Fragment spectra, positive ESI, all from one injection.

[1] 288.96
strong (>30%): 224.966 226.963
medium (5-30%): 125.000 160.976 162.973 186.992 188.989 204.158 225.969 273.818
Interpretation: Reads as inorganic or metal-containing ion. Eluted at 0.6 min.

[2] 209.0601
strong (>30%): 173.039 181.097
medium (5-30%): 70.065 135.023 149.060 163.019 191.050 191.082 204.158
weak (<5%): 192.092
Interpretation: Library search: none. Formula: undetermined. Low-mass fragments fit 70.065 C4H8N+. Eluted at 1.2 min.

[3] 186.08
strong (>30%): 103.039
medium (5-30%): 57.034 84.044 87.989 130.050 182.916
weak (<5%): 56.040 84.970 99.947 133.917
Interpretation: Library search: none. Formula: undetermined. Eluted at 1.2 min.

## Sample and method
Species named by the depositors: Bacteria
Acquired on: LTQ Orbitrap
Sample metadata: strain: isolate KP062; medium: ISP-2 broth with sea salt; method: LTQ Orbitrap positive mode; material: fermentation extract (cells and resin, ethyl acetate)
Title: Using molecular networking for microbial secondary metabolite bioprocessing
